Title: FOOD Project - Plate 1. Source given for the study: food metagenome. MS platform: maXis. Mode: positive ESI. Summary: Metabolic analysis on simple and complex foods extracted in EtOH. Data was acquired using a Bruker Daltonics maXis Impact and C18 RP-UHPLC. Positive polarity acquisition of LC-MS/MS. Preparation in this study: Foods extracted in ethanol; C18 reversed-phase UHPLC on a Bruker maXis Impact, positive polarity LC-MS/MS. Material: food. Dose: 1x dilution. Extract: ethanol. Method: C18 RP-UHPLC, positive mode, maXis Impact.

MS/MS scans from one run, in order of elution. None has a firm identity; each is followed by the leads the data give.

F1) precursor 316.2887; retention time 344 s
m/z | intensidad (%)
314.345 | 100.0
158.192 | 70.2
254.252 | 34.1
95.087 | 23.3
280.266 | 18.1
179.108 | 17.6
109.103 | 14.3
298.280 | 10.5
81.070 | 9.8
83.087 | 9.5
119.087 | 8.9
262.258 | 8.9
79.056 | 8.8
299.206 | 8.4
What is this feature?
Precursor loses H2O to 298.280, 2 H2O to 280.266. Fragments with one fitting formula: 158.192 C10H24N+, 109.103 C8H13+, 81.070 C6H9+.

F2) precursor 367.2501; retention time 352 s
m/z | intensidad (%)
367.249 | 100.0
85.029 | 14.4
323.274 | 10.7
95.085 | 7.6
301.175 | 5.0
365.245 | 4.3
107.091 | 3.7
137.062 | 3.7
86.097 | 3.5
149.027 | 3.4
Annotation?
Fragments with one fitting formula: 86.097 C5H12N+, 85.029 C4H5O2+.

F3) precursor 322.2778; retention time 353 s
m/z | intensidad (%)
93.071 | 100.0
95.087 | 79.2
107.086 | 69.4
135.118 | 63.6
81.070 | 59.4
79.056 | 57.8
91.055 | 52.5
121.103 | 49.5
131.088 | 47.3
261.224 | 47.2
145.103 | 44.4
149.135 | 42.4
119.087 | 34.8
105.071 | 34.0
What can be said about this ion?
Likely formula C20H35NO2 ([M+H]+, ion C20H36NO2+). A better scan would help confirm this.

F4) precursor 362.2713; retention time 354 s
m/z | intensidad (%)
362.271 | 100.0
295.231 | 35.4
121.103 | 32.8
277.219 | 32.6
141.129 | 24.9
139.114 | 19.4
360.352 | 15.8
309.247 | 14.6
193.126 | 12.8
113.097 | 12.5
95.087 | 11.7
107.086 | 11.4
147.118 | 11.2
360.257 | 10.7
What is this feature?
Fragments with one fitting formula: 147.118 C11H15+, 113.097 C7H13O+, 107.086 C8H11+.

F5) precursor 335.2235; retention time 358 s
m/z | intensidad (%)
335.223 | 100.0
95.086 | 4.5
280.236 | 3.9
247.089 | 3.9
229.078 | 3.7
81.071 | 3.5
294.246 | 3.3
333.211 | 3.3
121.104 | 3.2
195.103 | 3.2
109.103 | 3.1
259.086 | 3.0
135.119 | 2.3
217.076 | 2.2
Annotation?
Tentative composition C20H31O4+.

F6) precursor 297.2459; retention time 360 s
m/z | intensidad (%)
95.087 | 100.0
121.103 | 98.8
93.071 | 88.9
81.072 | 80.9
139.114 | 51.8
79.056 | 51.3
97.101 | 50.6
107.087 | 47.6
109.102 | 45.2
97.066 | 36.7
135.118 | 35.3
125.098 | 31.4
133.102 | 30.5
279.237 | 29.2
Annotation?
Precursor loses H2O to 279.237. Fragments: 121.103 C9H13+, 95.087 C7H11+. Tentatively the lipid FA 18:1;O2 (C18H34O4, [M+H-H2O]+).

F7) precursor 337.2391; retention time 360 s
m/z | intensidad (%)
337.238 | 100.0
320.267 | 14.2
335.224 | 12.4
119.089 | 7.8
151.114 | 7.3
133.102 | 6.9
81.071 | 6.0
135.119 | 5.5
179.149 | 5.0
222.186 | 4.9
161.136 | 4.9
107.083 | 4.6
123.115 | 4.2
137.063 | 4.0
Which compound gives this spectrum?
Main product ions: 133.102 C10H13+, 81.071 C6H9+. Composition C20H33O4+; not identified further.

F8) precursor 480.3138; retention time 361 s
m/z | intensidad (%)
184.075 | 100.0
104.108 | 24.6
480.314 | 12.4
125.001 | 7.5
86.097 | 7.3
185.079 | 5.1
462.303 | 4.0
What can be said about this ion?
Fragment formulas: 184.075 C12H10NO+, 125.001 C2H6O4P+, 104.108 C5H14NO+, 86.097 C5H12N+. Tentatively the lipid LPC 15:1 (C23H46NO7P, [M+H]+).

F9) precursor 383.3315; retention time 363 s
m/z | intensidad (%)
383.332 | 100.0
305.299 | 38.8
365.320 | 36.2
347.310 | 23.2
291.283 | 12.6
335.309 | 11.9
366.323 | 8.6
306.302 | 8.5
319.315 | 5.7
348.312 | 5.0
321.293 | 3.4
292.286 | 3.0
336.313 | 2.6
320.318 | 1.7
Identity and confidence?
Precursor loses H2O to 365.320, 2 H2O to 347.310, CH2O2 + H2O to 319.315.

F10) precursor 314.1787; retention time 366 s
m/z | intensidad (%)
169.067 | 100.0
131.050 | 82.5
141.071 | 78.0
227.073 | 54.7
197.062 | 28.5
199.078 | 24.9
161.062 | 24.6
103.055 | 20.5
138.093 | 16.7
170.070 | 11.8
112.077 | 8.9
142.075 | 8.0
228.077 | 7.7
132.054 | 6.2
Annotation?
Tentative composition C19H24NO3+. A better scan would help confirm this. Much of the strong signal is not assigned to this ion.

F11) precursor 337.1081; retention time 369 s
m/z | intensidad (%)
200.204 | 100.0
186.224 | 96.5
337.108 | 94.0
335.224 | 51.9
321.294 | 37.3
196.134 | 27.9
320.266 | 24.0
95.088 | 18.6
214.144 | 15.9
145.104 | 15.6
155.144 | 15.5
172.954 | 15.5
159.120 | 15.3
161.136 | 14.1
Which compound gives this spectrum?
Fragments with one fitting formula: 155.144 C10H19O+.

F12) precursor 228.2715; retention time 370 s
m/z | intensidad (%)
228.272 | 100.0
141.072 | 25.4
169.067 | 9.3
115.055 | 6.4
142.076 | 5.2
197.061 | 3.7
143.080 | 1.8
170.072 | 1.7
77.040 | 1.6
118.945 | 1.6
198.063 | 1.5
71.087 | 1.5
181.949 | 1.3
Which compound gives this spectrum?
Fragments with one fitting formula: 71.087 C5H11+.

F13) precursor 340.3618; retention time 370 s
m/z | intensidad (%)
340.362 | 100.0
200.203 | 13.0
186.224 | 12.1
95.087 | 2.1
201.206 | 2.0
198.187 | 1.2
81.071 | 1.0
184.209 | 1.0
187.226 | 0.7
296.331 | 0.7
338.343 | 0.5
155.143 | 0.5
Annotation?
Fragments with one fitting formula: 95.087 C7H11+, 81.071 C6H9+.

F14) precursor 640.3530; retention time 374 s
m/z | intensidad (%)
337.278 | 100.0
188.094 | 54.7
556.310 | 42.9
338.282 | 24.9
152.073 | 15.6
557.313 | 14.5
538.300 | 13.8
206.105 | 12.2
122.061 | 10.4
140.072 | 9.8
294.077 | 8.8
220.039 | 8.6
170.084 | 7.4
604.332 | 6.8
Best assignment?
Likely formula C29H54NO12P ([M+H]+, ion C29H55NO12P+). A better scan would help confirm this.
Chance of each structure for C29H54NO12P [M+H]+: 0.14 CCCCCC=CCC=CCCCCCCCC(=O)OC(CO)COP(=O)(O)OCCNCC1(O)OCC(O)C(O)C1O; 0.13 CCCCCC=CCC=CCCCCCCCC(=O)OCC(O)COP(=O)(O)OCCNCC1(O)OCC(O)C(O)C1O; 0.73 something else

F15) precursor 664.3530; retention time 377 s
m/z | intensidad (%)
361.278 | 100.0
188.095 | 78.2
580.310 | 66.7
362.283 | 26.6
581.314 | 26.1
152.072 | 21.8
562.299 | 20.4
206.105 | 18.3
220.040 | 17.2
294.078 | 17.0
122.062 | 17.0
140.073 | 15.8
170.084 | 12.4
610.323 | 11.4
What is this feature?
Precursor loses 3 H2O to 610.323. Likely formula C31H54NO12P ([M+H]+, ion C31H55NO12P+).
Chance of each structure for C31H54NO12P [M+H]+: 0.13 CCCCCC=CCC=CCC=CCC=CCCCC(=O)OC(CO)COP(=O)(O)OCCNCC1(O)OCC(O)C(O)C1O (in silico); 0.06 CCCCCC=CCC=CCC=CCC=CCCCC(=O)OCC(O)COP(=O)(O)OCCNCC1(O)OCC(O)C(O)C1O (in silico); 0.81 something else

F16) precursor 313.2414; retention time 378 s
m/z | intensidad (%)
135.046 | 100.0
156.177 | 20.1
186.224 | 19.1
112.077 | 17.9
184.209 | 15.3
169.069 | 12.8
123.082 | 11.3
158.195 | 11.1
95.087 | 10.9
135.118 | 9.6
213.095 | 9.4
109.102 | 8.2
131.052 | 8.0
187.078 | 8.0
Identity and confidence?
Fragments with one fitting formula: 135.118 C10H15+, 112.077 C6H10NO+, 95.087 C7H11+.

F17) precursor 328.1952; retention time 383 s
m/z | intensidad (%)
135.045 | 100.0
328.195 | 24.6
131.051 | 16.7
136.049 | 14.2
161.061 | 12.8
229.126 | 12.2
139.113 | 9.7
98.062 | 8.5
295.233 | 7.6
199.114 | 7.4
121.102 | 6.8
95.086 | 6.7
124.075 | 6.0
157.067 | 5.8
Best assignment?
Fragments with one fitting formula: 121.102 C9H13+, 98.062 C5H8NO+, 95.086 C7H11+. Candidate ion formulas, none certain: C17H30NO3S+ 0.56. Top candidate: [M+H]+ of C17H29NO3S.

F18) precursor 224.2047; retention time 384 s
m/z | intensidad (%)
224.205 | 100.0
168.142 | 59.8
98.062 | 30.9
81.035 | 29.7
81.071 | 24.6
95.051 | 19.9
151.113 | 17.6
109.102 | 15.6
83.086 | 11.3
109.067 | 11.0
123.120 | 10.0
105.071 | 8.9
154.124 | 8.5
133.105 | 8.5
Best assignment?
Precursor loses C4H8 to 168.142.

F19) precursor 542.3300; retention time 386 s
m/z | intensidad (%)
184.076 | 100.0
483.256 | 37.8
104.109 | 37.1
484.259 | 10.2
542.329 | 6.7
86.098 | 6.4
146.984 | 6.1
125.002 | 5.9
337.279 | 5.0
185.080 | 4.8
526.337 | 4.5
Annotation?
Precursor loses C3H9N to 483.256. Tentatively the lipid LPC 20:5 (C28H48NO7P, [M+H]+). A better scan would help confirm this.

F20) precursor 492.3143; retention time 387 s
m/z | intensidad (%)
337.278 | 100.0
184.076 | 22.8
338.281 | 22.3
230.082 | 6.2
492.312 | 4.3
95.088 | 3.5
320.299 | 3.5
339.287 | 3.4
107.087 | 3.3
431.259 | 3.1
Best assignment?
Likely formula C24H46NO7P ([M+H]+, ion C24H47NO7P+). Much of the strong signal is not assigned to this ion.

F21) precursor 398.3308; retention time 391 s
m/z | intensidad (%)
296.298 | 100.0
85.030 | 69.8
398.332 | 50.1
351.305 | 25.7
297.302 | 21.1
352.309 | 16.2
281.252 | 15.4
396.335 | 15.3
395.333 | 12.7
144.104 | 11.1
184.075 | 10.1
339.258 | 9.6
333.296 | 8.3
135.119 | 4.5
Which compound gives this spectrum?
Fragments with one fitting formula: 144.104 C7H14NO2+, 85.030 C4H5O2+.

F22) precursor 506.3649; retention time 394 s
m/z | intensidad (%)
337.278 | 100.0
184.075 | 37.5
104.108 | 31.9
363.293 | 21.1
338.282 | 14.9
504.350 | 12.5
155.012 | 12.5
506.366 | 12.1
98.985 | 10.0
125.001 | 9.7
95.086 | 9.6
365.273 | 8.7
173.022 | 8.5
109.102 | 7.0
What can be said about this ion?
Tentatively the lipid LPC O-18:2 (C26H52NO6P, [M+H]+).

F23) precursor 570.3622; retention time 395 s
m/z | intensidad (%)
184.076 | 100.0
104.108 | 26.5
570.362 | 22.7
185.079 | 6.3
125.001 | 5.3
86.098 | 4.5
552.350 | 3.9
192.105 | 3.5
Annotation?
Main product ions: 184.076 C12H10NO+, 104.108 C5H14NO+. Probably LPC 22:5, C30H52NO7P, as [M+H]+.

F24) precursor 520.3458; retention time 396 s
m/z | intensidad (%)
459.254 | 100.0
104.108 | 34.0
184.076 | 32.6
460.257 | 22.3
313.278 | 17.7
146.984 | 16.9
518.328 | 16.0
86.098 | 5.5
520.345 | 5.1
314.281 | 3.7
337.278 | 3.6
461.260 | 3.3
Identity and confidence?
Tentative composition C26H51NO7P+. A better scan would help confirm this.

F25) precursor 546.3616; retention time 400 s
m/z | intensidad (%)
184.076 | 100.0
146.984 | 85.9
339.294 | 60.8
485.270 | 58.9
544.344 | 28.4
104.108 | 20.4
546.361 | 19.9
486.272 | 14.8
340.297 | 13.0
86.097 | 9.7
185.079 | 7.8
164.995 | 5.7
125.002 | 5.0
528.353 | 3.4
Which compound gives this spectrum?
Peaks explained: 184.076 C12H10NO+, 164.995 C4H6O5P+, 146.984 C4H4O4P+, 104.108 C5H14NO+, 86.097 C5H12N+. Likely formula C28H52NO7P ([M+H]+, ion C28H53NO7P+). Likely class: Glycerophospholipids.

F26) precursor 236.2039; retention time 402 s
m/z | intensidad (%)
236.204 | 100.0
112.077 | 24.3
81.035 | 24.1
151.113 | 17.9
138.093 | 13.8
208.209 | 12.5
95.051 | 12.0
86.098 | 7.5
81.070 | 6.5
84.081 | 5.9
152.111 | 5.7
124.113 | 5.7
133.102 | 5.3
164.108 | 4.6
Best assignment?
Precursor loses CO to 208.209. Fragments with one fitting formula: 138.093 C8H12NO+, 86.098 C5H12N+, 81.035 C5H5O+.

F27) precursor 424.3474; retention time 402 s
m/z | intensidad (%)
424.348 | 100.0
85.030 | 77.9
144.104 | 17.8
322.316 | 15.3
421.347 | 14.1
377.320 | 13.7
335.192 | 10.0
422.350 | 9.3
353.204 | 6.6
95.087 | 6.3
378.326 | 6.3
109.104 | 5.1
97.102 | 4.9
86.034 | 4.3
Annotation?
Fragments with one fitting formula: 97.102 C7H13+, 95.087 C7H11+, 85.030 C4H5O2+.

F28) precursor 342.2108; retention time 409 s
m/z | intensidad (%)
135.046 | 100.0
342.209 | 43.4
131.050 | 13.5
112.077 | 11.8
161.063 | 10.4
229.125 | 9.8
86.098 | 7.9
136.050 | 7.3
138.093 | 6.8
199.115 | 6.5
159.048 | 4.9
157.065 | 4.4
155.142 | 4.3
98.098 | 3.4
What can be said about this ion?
Fragments with one fitting formula: 112.077 C6H10NO+. Candidate ion formulas, none certain: C18H32NO3S+ 0.65. Top candidate: [M+H]+ of C18H31NO3S.

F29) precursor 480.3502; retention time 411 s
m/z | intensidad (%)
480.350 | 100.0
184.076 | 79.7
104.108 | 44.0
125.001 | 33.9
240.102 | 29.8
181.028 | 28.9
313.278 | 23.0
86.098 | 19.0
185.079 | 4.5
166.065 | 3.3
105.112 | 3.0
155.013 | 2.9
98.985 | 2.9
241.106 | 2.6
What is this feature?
Fragment formulas: 125.001 C2H6O4P+, 104.108 C5H14NO+, 86.098 C5H12N+. Likely formula C24H50NO6P ([M+H]+, ion C24H51NO6P+).
